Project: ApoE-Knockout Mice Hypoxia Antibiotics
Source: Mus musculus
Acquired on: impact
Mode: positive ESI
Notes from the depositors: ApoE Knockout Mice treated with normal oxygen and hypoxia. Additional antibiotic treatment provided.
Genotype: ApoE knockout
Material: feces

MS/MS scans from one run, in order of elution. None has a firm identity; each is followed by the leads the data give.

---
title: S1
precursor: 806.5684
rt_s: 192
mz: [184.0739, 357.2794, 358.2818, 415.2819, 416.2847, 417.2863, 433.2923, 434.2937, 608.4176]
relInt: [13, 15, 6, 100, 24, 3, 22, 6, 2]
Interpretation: Ion C46H81NO8P+, likely [M+H]+ of C46H80NO8P; structure open.
Annotated peaks: 357.2794 = C24H37O2+; 433.2923 = C26H41O5+

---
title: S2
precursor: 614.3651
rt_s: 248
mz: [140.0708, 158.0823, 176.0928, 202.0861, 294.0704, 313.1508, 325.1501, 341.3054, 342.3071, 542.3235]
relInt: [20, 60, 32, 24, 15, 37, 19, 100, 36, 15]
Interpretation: No formula scored well. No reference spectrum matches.

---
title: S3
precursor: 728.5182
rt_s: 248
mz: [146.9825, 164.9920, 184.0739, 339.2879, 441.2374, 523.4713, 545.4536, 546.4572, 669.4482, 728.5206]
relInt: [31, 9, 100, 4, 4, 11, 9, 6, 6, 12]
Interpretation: Ion formula probably C38H76NNaO8P+. Likely class: Glycerophospholipids.
Annotated peaks: 146.9825 = C2H5NaO4P+; 164.9920 = C2H7NaO5P+; 441.2374 = C21H39NaO6P+; 669.4482 = C35H67NaO8P+ loss of C3H9N; 728.5206 = C38H76NNaO8P+ precursor

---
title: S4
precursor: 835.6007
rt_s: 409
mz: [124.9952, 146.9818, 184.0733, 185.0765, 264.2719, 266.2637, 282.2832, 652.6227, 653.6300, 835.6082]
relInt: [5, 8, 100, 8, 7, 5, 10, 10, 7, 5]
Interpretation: Probably PC 40:6, C48H84NO8P, as [M+H]+. What was isolated is the M+1 isotope of that ion.
